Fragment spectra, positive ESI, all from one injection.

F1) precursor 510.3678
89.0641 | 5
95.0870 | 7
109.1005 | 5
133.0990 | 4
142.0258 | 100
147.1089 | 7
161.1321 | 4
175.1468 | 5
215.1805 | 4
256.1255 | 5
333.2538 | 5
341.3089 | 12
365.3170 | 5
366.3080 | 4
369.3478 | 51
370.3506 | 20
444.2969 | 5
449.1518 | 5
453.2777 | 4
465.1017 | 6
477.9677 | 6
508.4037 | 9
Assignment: Precursor loses C2H8NO4P to 369.3478. Fragments with one fitting formula: 109.1005 C8H13+. No formula scored well. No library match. Elutes at 9.3 min.

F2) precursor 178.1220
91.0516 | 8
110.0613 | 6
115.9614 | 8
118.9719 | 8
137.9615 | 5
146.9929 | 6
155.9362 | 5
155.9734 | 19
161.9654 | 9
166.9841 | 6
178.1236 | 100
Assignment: Ion formula probably C11H16NO+. Elutes at 9.3 min.

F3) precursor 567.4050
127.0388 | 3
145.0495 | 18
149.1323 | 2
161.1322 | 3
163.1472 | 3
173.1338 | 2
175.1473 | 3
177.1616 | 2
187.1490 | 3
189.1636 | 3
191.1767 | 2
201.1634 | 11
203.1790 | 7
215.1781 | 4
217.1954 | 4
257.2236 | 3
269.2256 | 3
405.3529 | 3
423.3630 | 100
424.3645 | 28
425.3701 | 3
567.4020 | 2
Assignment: Ion formula probably C36H55O5+. Likely class: Prenol lipids. Confidence 0.88. Elutes at 9.3 min.
Chance of each structure for C36H56O6 [M+H-H2O]+: CC1=C(O)C(=O)CC(OC2CC(C)(C)CC3C4=CCC5C6(C)CCC(O)C(C)(CO)C6CCC5(C)C4(C)CCC23C)O1, p=0.14; not listed, p=0.86
Assigned peaks: m/z 145.0495 C6H9O4+; m/z 201.1634 C15H21+; m/z 203.1790 C15H23+; m/z 423.3630 C30H47O+ (loss of C6H8O4); m/z 567.4020 C36H55O5+ precursor

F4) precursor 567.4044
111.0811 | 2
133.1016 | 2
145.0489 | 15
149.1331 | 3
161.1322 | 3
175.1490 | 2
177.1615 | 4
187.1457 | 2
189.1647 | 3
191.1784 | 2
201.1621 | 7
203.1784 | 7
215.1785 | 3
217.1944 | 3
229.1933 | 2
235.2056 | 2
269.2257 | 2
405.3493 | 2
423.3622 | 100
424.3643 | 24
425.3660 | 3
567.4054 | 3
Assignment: Ion formula probably C36H55O5+. Likely class: Prenol lipids. Confidence 0.88. Elutes at 9.4 min.
Chance of each structure for C36H56O6 [M+H-H2O]+: CC1=C(O)C(=O)CC(OC2CC(C)(C)CC3C4=CCC5C6(C)CCC(O)C(C)(CO)C6CCC5(C)C4(C)CCC23C)O1, p=0.14; not listed, p=0.86
Assigned peaks: m/z 145.0489 C6H9O4+; m/z 203.1784 C15H23+; m/z 423.3622 C30H47O+ (loss of C6H8O4); m/z 567.4054 C36H55O5+ precursor

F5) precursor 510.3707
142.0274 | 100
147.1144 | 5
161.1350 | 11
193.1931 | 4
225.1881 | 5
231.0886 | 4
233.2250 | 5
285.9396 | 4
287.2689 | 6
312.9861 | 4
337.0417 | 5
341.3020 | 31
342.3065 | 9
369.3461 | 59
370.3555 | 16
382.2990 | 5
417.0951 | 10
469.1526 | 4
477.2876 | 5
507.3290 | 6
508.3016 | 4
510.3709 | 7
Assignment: The ion is C29H53NO4P+. A better scan would help confirm this. Elutes at 9.3 min.

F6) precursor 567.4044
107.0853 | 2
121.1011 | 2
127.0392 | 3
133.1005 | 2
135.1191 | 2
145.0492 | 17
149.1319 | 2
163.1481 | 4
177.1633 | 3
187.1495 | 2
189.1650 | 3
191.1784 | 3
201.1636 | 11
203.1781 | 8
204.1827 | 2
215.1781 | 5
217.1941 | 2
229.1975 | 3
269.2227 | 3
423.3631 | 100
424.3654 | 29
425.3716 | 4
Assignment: Ion formula probably C36H55O5+. Confidence 0.88. Elutes at 9.3 min.
Chance of each structure for C36H56O6 [M+H-H2O]+: CC1=C(O)C(=O)CC(OC2CC(C)(C)CC3C4=CCC5C6(C)CCC(O)C(C)(CO)C6CCC5(C)C4(C)CCC23C)O1, p=0.14; not listed, p=0.86
Assigned peaks: m/z 145.0492 C6H9O4+; m/z 201.1636 C15H21+; m/z 215.1781 C16H23+; m/z 423.3631 C30H47O+ (loss of C6H8O4)

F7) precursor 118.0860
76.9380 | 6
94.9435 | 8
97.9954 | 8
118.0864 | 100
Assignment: The ion is C5H12NO2+. Elutes at 9.3 min.

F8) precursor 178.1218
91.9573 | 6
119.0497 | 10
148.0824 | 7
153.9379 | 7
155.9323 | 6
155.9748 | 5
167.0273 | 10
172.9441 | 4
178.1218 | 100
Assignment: Ion formula probably C11H16NO+. A better scan would help confirm this. Elutes at 9.4 min.

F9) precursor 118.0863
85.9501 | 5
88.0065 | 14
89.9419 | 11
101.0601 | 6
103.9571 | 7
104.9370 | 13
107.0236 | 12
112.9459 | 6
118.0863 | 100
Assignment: Ion formula probably C5H12NO2+. Elutes at 9.3 min.

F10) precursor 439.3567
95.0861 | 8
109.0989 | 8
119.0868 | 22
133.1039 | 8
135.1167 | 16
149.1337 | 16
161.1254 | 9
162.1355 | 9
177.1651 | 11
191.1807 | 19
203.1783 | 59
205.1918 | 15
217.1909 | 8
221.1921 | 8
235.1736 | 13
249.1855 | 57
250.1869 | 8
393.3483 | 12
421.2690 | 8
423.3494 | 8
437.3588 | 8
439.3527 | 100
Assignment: Fragments with one fitting formula: 135.1167 C10H15+, 95.0861 C7H11+. No formula scored well. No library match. Elutes at 9.5 min.

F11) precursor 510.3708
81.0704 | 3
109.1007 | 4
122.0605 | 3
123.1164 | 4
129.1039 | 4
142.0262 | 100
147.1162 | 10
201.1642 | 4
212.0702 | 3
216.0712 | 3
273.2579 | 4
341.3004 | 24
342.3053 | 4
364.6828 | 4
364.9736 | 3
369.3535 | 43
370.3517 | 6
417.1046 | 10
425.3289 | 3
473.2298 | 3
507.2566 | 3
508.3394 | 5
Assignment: Tentatively CC(C)CCCC(C)C1CCC2C3CC=C4CC(OP(=O)(O)OCCN)CCC4(C)C3CCC12C or a related isomer (C29H52NO4P, [M+H]+). Confidence 0.57. Elutes at 9.3 min.
Chance of each structure for C29H52NO4P [M+H]+: CC(C)CCCC(C)C1CCC2C3CC=C4CC(OP(=O)(O)OCCN)CCC4(C)C3CCC12C, p=0.14; not listed, p=0.86
Assigned peaks: m/z 109.1007 C8H13+; m/z 142.0262 C2H9NO4P+; m/z 147.1162 C11H15+

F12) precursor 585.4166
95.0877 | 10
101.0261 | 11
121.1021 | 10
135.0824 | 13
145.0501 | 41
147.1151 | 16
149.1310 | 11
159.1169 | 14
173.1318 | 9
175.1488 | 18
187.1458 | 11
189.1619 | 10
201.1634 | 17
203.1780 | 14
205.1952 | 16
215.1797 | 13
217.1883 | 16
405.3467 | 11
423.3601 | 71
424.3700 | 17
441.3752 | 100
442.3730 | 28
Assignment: Ion formula probably C36H57O6+. A better scan would help confirm this. Elutes at 9.3 min.

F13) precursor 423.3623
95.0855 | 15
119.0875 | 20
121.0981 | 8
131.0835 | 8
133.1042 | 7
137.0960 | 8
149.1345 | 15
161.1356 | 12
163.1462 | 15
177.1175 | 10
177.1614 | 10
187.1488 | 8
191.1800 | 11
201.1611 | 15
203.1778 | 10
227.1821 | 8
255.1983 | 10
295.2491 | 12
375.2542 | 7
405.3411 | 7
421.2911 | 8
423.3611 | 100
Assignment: Fragments with one fitting formula: 137.0960 C9H13O+, 95.0855 C7H11+. No formula scored well. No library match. Elutes at 9.4 min.

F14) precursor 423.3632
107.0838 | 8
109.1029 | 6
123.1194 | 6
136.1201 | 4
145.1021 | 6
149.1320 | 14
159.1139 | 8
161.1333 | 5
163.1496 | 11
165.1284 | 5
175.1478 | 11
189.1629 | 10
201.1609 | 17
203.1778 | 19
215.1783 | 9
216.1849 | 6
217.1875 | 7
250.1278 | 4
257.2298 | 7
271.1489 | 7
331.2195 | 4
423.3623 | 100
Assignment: The ion is C30H47O+. A better scan would help confirm this. Elutes at 9.3 min.

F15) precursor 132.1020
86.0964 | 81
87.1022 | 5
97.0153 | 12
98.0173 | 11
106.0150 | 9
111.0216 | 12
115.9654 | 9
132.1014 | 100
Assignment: Tentatively Leucine, CC(C)CC(N)C(=O)O or a related isomer (C6H13NO2, [M+H]+). A better scan would help confirm this. Confidence 0.53. Elutes at 9.5 min.
Chance of each structure for C6H13NO2 [M+H]+: Leucine, CC(C)CC(N)C(=O)O, p=0.53; Isoleucine, CCC(C)C(N)C(=O)O, p=0.08; not listed, p=0.39
Assigned peaks: m/z 86.0964 C5H12N+ (loss of CH2O2); m/z 132.1014 C6H14NO2+ precursor

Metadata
Organism: Mus musculus
Mass spectrometer: maXis
Preparation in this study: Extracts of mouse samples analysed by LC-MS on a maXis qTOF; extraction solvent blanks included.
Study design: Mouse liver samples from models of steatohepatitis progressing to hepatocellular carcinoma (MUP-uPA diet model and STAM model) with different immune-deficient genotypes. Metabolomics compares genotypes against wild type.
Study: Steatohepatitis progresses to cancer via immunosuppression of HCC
